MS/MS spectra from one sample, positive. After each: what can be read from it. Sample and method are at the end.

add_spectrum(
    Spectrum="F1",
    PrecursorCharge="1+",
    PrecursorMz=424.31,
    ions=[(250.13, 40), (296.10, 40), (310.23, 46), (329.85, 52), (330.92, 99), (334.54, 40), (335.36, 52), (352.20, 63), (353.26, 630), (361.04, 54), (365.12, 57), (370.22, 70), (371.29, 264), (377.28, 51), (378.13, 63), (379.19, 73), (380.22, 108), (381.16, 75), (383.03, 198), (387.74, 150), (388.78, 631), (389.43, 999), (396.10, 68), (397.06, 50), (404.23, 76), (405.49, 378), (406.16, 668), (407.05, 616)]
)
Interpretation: Tentative composition C24H42NO5+. This spectrum alone may not be enough to confirm it. Observed at 3427 s. CE 35.

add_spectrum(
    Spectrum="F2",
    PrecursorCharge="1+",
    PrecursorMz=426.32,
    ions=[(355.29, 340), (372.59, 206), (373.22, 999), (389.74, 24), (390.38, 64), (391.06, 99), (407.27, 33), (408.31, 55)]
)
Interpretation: Tentative composition C24H44NO5+. This spectrum alone may not be enough to confirm it. Observed at 3517 s. CE 35.

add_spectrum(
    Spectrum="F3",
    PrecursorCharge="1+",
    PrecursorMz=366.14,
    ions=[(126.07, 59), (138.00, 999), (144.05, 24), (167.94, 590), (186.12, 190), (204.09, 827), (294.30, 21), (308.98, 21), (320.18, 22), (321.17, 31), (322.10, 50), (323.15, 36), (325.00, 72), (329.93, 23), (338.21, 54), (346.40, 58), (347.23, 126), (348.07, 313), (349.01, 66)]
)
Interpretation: Tentative composition C14H24NO10+. This spectrum alone may not be enough to confirm it. Observed at 3176 s. CE 35.

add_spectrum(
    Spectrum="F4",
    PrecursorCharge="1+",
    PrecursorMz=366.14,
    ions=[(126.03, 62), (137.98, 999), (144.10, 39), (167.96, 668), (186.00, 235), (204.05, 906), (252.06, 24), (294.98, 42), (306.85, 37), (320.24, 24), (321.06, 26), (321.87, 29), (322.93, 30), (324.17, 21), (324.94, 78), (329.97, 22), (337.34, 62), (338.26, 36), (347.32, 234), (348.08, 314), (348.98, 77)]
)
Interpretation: Tentatively Glycan Lacto-N-biose, CC(=O)NC1C(O)OC(CO)C(O)C1OC1OC(CO)C(O)C(O)C1O or a related isomer (C14H25NO11, [M+H-H2O]+). This spectrum alone may not be enough to confirm it. Confidence 0.63. Observed at 3050 s. CE 35.
Possible structures for C14H25NO11 [M+H-H2O]+ (probability): 14% Glycan Lacto-N-biose, CC(=O)NC1C(O)OC(CO)C(O)C1OC1OC(CO)C(O)C(O)C1O | 5% Gal.beta.1-4GlcNAc, CC(=O)NC1C(O)OC(CO)C(OC2OC(CO)C(O)C(O)C2O)C1O | 3% GlcNAcbeta1-3Galbeta, CC(=O)NC1C(OC2C(O)C(O)OC(CO)C2O)OC(CO)C(O)C1O | 3% beta-Galp-(1->6)-GlcNAcp, CC(=O)NC1C(O)OC(COC2OC(CO)C(O)C(O)C2O)C(O)C1O | 3% beta-GalNAc-(1->4)-Gal, CC(=O)NC1C(OC2C(CO)OC(O)C(O)C2O)OC(CO)C(O)C1O | 72% other

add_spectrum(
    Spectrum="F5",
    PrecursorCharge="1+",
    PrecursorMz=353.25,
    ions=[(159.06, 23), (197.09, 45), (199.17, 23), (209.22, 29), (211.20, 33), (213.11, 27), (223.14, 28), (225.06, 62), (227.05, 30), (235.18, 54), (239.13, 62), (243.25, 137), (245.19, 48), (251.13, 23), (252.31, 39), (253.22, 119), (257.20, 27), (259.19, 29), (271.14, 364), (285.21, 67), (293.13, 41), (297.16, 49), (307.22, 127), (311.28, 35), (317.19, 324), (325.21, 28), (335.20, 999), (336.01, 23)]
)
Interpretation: Tentative composition C24H33O2+. This spectrum alone may not be enough to confirm it. Observed at 3425 s. CE 35.

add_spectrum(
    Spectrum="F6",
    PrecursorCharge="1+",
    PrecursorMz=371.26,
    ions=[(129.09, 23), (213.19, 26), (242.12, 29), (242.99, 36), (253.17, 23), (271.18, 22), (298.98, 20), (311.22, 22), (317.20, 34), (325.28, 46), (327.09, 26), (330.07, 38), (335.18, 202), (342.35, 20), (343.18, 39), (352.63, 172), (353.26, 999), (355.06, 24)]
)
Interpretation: Tentative composition C24H35O3+. This spectrum alone may not be enough to confirm it. Observed at 3433 s. CE 35.

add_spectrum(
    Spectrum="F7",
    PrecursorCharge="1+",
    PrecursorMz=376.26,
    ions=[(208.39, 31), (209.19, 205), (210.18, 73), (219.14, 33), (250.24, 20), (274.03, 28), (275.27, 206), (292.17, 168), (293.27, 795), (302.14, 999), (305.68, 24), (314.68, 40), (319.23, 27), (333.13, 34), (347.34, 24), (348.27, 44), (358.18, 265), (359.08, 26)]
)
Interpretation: Tentative composition C21H34N3O3+. This spectrum alone may not be enough to confirm it. Observed at 3614 s. CE 35.

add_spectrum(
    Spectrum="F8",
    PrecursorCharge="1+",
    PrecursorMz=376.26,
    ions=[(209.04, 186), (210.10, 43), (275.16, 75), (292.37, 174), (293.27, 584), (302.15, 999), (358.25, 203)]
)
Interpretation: Tentative composition C21H34N3O3+. This spectrum alone may not be enough to confirm it. Observed at 3544 s. CE 35.

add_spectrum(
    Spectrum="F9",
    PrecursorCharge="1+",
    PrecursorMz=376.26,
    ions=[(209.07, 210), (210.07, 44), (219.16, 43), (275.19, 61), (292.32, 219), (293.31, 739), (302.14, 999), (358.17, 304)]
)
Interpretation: Tentative composition C21H34N3O3+. This spectrum alone may not be enough to confirm it. Observed at 3533 s. CE 35.

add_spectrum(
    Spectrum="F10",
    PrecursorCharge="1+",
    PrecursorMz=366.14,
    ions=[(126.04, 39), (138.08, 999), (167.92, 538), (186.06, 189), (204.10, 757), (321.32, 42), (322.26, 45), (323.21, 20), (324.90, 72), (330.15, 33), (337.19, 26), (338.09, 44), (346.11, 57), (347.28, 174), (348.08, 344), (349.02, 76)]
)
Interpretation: Tentatively Glycan Lacto-N-biose, CC(=O)NC1C(O)OC(CO)C(O)C1OC1OC(CO)C(O)C(O)C1O or a related isomer (C14H25NO11, [M+H-H2O]+). This spectrum alone may not be enough to confirm it. Confidence 0.65. Observed at 3166 s. CE 35.
Possible structures for C14H25NO11 [M+H-H2O]+ (probability): 14% Glycan Lacto-N-biose, CC(=O)NC1C(O)OC(CO)C(O)C1OC1OC(CO)C(O)C(O)C1O | 5% Gal.beta.1-4GlcNAc, CC(=O)NC1C(O)OC(CO)C(OC2OC(CO)C(O)C(O)C2O)C1O | 3% GlcNAcbeta1-3Galbeta, CC(=O)NC1C(OC2C(O)C(O)OC(CO)C2O)OC(CO)C(O)C1O | 3% beta-Galp-(1->6)-GlcNAcp, CC(=O)NC1C(O)OC(COC2OC(CO)C(O)C(O)C2O)C(O)C1O | 3% beta-GalNAc-(1->4)-Gal, CC(=O)NC1C(OC2C(CO)OC(O)C(O)C2O)OC(CO)C(O)C1O | 72% other

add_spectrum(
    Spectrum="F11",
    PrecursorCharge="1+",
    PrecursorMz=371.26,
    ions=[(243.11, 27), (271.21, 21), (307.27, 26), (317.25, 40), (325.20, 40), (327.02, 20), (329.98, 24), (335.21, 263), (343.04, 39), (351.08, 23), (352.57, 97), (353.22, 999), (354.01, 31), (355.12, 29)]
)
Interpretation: Tentative composition C24H35O3+. This spectrum alone may not be enough to confirm it. Observed at 3429 s. CE 35.

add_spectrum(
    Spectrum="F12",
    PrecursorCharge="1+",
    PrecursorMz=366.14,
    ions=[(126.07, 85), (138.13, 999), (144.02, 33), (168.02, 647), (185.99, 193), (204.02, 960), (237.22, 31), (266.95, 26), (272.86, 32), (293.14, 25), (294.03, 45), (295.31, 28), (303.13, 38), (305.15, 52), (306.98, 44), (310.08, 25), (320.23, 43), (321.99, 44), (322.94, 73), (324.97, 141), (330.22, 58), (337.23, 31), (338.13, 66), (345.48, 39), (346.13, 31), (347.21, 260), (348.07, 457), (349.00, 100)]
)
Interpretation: Tentative composition C14H24NO10+. This spectrum alone may not be enough to confirm it. Observed at 3336 s. CE 35.

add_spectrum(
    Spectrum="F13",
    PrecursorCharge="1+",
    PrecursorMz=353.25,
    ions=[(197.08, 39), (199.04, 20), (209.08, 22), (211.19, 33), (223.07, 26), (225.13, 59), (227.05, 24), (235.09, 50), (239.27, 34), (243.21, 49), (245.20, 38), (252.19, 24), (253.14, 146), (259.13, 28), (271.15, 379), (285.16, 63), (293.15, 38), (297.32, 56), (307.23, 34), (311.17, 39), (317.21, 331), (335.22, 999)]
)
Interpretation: Tentative composition C24H33O2+. This spectrum alone may not be enough to confirm it. Observed at 3417 s. CE 35.

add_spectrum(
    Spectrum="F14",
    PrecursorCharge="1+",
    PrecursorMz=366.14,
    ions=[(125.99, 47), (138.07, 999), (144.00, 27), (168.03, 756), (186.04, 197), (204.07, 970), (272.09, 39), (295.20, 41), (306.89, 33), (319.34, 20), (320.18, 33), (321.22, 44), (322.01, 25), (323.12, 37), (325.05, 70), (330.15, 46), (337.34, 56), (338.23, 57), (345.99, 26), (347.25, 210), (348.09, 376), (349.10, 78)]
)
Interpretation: Tentative composition C14H24NO10+. This spectrum alone may not be enough to confirm it. Observed at 3057 s. CE 35.

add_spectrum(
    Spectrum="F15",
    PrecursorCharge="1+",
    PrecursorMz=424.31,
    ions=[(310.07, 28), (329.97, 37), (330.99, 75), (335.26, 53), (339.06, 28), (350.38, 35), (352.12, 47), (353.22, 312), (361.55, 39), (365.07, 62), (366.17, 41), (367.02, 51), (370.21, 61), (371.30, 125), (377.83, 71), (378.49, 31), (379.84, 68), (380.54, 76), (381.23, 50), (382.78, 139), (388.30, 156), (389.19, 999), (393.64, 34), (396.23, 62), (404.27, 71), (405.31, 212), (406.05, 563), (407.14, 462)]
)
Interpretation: Tentative composition C24H42NO5+. This spectrum alone may not be enough to confirm it. Observed at 3434 s. CE 35.

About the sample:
Organism or sample type: Homo sapiens
MS platform: Thermo LTQ XL
This injection: fraction: gel slice 6; method: gel loaded with 175ug_Peptide; material: sweat; treatment: exercise on treadmill; chromatography: Reversed phase; Easy-Spray PepMap 50µm x 150µm, 100Å, 2µm
Dataset: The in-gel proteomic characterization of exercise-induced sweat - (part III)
